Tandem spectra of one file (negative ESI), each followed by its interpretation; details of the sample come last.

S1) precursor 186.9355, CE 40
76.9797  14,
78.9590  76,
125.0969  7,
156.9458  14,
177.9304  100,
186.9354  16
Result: Likely inorganic or metal-containing ion. (p = 0.80). Elutes at 670 s.

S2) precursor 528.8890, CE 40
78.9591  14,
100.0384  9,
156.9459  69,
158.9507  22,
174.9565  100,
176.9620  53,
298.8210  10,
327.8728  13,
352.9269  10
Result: Likely inorganic or metal-containing ion. (p = 0.80). Elutes at 671 s.

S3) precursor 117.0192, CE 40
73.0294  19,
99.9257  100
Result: C4H5O4-; most likely C4H6O4 as [M-H]-. No structure assigned. The spectrum may be mixed. Elutes at 671 s.

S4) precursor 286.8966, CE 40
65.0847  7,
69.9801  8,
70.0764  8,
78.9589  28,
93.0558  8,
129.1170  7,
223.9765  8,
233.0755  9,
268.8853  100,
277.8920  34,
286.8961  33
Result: Precursor loses H2O to 268.8853. No confident formula. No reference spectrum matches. Elutes at 671 s.

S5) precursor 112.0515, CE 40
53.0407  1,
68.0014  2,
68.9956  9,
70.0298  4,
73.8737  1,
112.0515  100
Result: Ion formula C4H6N3O-; adduct and structure open. Elutes at 672 s.

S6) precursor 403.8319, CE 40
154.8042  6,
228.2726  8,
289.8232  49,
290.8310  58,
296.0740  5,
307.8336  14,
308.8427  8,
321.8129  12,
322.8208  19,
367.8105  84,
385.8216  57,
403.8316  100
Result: Likely inorganic or metal-containing ion. (p = 0.80). Elutes at 672 s.

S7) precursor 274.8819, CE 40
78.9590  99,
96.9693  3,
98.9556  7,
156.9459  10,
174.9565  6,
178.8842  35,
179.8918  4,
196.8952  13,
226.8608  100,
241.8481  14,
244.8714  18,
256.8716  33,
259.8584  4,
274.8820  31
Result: Likely inorganic or metal-containing ion. (p = 0.80). Elutes at 673 s.

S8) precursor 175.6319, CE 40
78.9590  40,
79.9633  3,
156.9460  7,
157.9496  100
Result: Likely inorganic or metal-containing ion. (p = 0.80) The spectrum may be mixed. Elutes at 673 s.

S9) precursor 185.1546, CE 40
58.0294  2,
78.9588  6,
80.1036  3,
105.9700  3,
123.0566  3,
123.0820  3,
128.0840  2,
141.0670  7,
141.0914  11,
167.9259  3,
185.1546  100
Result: C11H21O2-; most likely C11H22O2 as [M-H]-. No structure assigned. Elutes at 673 s.

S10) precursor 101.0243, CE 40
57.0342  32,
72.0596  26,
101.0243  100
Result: Ion formula C4H5O3-; adduct and structure open. This scan alone may not settle the call. (p = 0.98) The spectrum may be mixed. Elutes at 674 s.
Peak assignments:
  101.0243 C4H5O3- (precursor)
  57.0342 C3H5O- (loss of CO2)

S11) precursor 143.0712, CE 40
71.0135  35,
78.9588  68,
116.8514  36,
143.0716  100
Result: Ion formula C7H11O3-; adduct and structure open. The spectrum may be mixed. Elutes at 675 s.

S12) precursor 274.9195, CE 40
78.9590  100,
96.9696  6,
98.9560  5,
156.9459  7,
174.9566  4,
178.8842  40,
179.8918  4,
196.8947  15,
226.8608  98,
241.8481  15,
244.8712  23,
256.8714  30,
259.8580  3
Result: Likely inorganic or metal-containing ion. (p = 0.80) The spectrum may be mixed. Elutes at 675 s.

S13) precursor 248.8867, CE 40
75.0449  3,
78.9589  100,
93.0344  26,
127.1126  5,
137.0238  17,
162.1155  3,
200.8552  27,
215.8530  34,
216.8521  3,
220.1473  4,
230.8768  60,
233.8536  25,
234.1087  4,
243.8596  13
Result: Likely inorganic or metal-containing ion. (p = 0.80). Elutes at 675 s.

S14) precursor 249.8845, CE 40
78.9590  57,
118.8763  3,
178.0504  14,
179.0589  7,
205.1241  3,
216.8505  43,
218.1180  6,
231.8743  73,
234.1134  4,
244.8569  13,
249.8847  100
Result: Likely inorganic or metal-containing ion. (p = 0.80). Elutes at 675 s.

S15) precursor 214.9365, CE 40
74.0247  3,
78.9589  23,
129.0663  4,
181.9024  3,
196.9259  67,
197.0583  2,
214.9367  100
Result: Likely inorganic or metal-containing ion. (p = 0.80). Elutes at 676 s.

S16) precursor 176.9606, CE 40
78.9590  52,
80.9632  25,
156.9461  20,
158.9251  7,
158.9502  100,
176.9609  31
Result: Likely inorganic or metal-containing ion. (p = 0.80). Elutes at 677 s.

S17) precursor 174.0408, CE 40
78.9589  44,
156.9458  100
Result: Ion formula probably C6H8NO5-. Some main peaks are unassigned, so the spectrum may be mixed. Elutes at 677 s.

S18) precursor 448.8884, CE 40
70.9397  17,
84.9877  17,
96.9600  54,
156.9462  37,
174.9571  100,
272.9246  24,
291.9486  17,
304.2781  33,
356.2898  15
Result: Likely inorganic or metal-containing ion. (p = 0.80). Elutes at 678 s.

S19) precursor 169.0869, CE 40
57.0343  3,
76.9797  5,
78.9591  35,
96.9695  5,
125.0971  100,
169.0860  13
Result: Precursor loses CO2 to 125.0971. No confident formula. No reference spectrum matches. Elutes at 678 s.

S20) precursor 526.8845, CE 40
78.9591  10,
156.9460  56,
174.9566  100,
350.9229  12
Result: Likely inorganic or metal-containing ion. (p = 0.80). Elutes at 678 s.

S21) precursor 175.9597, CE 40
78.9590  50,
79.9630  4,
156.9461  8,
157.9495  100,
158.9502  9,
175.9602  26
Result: Likely inorganic or metal-containing ion. (p = 0.80). Elutes at 678 s.

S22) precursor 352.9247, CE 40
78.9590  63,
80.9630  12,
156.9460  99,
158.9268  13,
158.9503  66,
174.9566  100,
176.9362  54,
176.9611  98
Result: Likely inorganic or metal-containing ion. (p = 0.80). Elutes at 678 s.

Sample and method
MS platform: Thermo Q Exactive HF-X Orbitrap
This injection: run type: pooled QC; method: data-dependent MS/MS, negative mode; material: Brain; chromatography: HILIC; SeQuant ZIC- pHILIC (150 x 2.1mm,5um)
Dataset: Balancing brain metabolic states during sickness and recovery sleep
